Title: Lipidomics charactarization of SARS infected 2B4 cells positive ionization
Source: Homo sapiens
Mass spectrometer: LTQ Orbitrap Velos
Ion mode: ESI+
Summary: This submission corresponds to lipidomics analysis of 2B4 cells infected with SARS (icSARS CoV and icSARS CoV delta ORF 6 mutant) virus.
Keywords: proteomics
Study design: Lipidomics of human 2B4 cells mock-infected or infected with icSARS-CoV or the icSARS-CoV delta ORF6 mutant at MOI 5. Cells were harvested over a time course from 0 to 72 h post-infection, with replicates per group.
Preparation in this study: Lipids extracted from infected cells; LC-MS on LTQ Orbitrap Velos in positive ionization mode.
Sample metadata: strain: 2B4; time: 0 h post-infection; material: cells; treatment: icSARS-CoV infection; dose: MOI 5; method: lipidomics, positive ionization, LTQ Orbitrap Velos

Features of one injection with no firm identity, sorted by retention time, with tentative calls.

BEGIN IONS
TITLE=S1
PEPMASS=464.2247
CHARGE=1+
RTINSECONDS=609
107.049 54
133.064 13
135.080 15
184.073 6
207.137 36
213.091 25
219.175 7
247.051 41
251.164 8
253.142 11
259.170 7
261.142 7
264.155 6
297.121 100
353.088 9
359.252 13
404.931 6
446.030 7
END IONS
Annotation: Ion C24H34NO8+, likely [M+NH4]+ of C24H30O8; structure open. This ion alone may not settle the call.
Assigned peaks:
- 253.142 = C14H21O4+
- 251.164 = C15H23O3+
- 213.091 = C14H13O2+
- 207.137 = C13H19O2+
- 135.080 = C9H11O+
- 133.064 = C9H9O+
- 107.049 = C7H7O+

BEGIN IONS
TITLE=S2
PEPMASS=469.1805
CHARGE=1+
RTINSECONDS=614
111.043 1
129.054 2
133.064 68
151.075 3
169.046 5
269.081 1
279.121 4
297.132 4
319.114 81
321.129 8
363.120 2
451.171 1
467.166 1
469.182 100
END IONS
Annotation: Ion C24H30NaO8+, likely [M+Na]+ of C24H30O8; structure open.
Assigned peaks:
- 469.182 = C24H30NaO8+ precursor
- 321.129 = C15H22NaO6+
- 319.114 = C15H20NaO6+
- 297.132 = C15H21O6+
- 279.121 = C15H19O5+
- 169.046 = C6H10NaO4+
- 133.064 = C9H9O+

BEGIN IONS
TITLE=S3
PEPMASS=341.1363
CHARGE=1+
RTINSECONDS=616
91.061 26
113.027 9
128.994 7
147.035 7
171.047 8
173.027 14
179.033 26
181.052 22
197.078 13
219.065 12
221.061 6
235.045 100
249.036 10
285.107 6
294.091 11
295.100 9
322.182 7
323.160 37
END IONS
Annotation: The ion is C20H21O5+. This scan alone may not settle the call. Much of the strong signal is not assigned to this ion.

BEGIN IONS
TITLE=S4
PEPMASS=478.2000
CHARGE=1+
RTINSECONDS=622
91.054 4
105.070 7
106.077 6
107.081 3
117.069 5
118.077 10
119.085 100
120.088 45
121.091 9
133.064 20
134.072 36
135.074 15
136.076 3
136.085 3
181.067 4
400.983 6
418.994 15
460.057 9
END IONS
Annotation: Fragments with one fitting formula: 119.085 C9H11+, 105.070 C8H9+. No formula scored well. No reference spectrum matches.

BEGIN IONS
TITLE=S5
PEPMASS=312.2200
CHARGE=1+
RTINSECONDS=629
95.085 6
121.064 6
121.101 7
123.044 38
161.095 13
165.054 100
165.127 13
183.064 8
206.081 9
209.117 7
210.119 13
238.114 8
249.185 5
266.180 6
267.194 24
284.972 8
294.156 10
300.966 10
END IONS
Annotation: Fragments with one fitting formula: 121.101 C9H13+, 95.085 C7H11+. No formula scored well. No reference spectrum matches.

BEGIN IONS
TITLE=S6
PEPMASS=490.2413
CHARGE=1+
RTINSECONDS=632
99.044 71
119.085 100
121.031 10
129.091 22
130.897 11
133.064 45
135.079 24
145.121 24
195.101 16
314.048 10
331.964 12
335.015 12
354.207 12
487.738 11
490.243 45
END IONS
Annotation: Fragments with one fitting formula: 129.091 C7H13O2+, 119.085 C9H11+, 99.044 C5H7O2+. No formula scored well. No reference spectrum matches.

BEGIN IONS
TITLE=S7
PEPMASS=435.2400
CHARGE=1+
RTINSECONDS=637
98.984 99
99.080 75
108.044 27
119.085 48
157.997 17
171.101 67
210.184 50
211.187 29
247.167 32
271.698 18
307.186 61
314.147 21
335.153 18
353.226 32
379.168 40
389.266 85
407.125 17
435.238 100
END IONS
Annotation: Fragments with one fitting formula: 119.085 C9H11+, 108.044 C6H6NO+, 99.080 C6H11O+. No formula scored well. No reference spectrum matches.

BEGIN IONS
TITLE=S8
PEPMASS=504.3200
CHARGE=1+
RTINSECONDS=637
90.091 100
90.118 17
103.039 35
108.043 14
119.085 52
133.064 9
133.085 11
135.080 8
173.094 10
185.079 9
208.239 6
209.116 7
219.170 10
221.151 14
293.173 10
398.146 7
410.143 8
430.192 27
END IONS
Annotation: Fragments with one fitting formula: 135.080 C9H11O+, 119.085 C9H11+, 103.039 C4H7O3+, 90.091 C4H12NO+. Tentative formulas, best first: C31H42N3O3+, score 0.24. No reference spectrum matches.

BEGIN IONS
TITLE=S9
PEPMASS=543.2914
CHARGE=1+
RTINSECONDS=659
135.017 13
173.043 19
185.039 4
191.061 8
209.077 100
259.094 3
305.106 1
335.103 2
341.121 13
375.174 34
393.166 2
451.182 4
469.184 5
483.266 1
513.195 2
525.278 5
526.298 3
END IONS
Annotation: Best ion formula, uncertain: C31H43O8+. This scan alone may not settle the call. Much of the strong signal is not assigned to this ion.

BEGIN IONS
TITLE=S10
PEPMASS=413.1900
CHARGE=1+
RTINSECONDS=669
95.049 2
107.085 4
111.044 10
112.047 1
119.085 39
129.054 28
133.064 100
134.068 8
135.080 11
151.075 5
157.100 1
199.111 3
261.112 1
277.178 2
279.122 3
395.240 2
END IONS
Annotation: Tentative formulas, best first: C19H29N2O8+, score 0.72. If C19H29N2O8+: fragments: 151.075 C9H11O2+, 135.080 C9H11O+, 133.064 C9H9O+, 129.054 C6H9O3+, 119.085 C9H11+, 111.044 C6H7O2+. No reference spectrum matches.

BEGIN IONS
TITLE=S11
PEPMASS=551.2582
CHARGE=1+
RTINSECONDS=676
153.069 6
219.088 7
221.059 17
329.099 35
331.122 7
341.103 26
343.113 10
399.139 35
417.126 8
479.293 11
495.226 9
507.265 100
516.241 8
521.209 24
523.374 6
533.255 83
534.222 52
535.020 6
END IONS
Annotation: Best ion formula, uncertain: C30H40NaO8+.

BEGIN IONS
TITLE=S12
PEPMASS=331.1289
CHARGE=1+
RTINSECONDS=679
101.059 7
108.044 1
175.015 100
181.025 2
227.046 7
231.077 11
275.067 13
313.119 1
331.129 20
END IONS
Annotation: Best ion formula, uncertain: C15H24O6P+.
Candidates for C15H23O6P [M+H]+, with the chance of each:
- CCCCOP(=O)(OCC1(CO)COC1)Oc1ccccc1 (in silico): 0.15
- not listed: 0.85
Assigned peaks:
- 331.129 = C15H24O6P+ precursor
- 275.067 = C11H16O6P+ (loss of C4H8)
- 231.077 = C10H16O4P+
- 227.046 = C10H12O4P+
- 175.015 = C6H8O4P+
- 101.059 = C5H9O2+

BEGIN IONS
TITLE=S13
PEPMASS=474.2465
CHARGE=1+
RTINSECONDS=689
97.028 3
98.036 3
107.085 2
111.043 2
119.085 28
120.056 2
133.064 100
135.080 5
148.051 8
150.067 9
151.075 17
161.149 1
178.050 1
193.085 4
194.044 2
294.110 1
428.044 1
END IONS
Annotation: Best ion formula, uncertain: C26H36NO7+. This scan alone may not settle the call.
Assigned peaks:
- 151.075 = C9H11O2+
- 135.080 = C9H11O+
- 133.064 = C9H9O+
- 119.085 = C9H11+

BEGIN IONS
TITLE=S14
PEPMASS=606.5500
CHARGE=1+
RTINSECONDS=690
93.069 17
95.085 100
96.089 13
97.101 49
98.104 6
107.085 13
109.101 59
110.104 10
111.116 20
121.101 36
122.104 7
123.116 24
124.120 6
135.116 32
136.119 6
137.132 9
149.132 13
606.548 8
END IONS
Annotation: Fragments with one fitting formula: 149.132 C11H17+, 137.132 C10H17+, 135.116 C10H15+, 123.116 C9H15+, 121.101 C9H13+, 111.116 C8H15+, 109.101 C8H13+, 107.085 C8H11+, 97.101 C7H13+, 95.085 C7H11+, 93.069 C7H9+. No formula scored well. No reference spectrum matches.

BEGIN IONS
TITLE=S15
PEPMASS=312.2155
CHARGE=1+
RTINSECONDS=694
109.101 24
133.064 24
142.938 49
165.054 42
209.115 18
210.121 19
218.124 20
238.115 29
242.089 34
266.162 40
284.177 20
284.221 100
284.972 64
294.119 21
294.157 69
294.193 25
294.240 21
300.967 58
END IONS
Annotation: Best ion formula, uncertain: C17H30NO4+.

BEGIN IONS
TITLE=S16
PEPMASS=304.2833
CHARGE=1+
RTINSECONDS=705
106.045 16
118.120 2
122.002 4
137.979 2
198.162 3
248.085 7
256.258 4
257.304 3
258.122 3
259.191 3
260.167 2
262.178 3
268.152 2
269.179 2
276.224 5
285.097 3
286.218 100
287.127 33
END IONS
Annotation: The ion is C17H38NO3+. This scan alone may not settle the call. Much of the strong signal is not assigned to this ion.

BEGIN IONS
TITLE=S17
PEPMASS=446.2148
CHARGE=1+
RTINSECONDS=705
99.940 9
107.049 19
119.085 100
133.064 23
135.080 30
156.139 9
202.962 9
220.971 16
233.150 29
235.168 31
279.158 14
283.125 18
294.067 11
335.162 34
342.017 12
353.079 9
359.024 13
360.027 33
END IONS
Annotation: Best ion formula, uncertain: C24H32NO7+.
Assigned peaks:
- 335.162 = C22H23O3+
- 279.158 = C16H23O4+
- 235.168 = C15H23O2+
- 135.080 = C9H11O+
- 133.064 = C9H9O+
- 119.085 = C9H11+
- 107.049 = C7H7O+

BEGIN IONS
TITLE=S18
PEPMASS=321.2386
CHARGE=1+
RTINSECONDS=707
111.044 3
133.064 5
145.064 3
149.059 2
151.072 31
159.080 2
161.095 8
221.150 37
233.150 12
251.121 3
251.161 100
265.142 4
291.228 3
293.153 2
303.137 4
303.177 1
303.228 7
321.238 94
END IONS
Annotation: Tentative formulas, best first: C18H34NaO3+, score 0.18. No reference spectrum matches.

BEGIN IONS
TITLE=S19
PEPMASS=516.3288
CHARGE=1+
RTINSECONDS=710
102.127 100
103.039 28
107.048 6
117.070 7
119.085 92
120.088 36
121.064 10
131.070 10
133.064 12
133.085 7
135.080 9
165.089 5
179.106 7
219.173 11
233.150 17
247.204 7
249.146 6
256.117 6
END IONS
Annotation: Fragments with one fitting formula: 133.085 C6H13O3+, 131.070 C6H11O3+, 121.064 C8H9O+, 119.085 C9H11+, 117.070 C9H9+, 103.039 C4H7O3+, 102.127 C6H16N+. No formula scored well. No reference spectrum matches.

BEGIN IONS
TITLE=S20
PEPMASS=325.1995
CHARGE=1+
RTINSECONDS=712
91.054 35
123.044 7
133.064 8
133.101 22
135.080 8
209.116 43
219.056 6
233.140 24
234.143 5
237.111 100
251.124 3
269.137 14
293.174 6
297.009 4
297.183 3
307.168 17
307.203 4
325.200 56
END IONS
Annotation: Best ion formula, uncertain: C18H29O5+. This scan alone may not settle the call.
Assigned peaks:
- 325.200 = C18H29O5+ precursor
- 293.174 = C17H25O4+ (loss of CH4O)
- 269.137 = C14H21O5+ (loss of C4H8)
- 237.111 = C13H17O4+ (loss of C5H12O)
- 209.116 = C12H17O3+
- 135.080 = C9H11O+
- 133.101 = C10H13+
- 133.064 = C9H9O+
- 123.044 = C7H7O2+
- 91.054 = C7H7+

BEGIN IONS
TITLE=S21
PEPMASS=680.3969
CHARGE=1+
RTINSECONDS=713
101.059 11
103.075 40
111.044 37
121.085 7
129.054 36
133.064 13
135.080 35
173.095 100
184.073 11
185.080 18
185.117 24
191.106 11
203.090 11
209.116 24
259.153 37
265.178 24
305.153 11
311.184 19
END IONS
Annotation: Tentative formulas, best first: C36H58NO11+, score 0.64. Top candidate: [M+NH4]+ of C36H54O11. If C36H58NO11+: main product ions: 311.184 C17H27O5+, 305.153 C21H21O2+, 265.178 C16H25O3+, 259.153 C13H23O5+, 209.116 C12H17O3+, 203.090 C9H15O5+, 191.106 C12H15O2+, 185.117 C10H17O3+, 185.080 C9H13O4+, 173.095 C12H13O+, 135.080 C9H11O+, 133.064 C9H9O+, 129.054 C6H9O3+, 121.085 C5H13O3+, 111.044 C6H7O2+, 103.075 C5H11O2+, 101.059 C5H9O2+. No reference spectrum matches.

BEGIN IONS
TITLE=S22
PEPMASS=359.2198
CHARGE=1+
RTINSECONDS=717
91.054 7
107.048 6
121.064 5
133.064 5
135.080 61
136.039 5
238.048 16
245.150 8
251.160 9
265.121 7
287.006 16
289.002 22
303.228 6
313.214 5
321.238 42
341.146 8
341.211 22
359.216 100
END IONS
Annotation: Losses from the precursor: H2O to 341.211. Fragments with one fitting formula: 91.054 C7H7+. No formula scored well. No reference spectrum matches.

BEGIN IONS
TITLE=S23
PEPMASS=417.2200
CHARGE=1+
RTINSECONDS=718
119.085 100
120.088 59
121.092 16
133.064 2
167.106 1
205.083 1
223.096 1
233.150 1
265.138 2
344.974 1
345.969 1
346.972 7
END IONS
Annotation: Fragments with one fitting formula: 119.085 C9H11+. Tentative formulas, best first: C19H33N2O8+, score 0.15. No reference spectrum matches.

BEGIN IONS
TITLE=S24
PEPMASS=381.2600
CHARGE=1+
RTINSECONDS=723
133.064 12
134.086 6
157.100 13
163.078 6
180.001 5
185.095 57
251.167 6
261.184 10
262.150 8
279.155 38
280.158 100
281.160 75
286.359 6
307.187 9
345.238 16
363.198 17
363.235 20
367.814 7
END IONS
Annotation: Losses from the precursor: 2 H2O to 345.238. Fragments with one fitting formula: 157.100 C12H13+. No formula scored well. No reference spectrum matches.

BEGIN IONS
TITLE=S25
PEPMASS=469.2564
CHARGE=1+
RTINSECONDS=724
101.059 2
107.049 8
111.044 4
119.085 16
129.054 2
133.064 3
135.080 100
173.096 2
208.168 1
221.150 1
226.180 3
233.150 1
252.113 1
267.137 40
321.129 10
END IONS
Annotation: Best ion formula, uncertain: C28H37O6+. This scan alone may not settle the call.
Assigned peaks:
- 267.137 = C18H19O2+
- 135.080 = C9H11O+
- 119.085 = C9H11+
- 111.044 = C6H7O2+
- 107.049 = C7H7O+
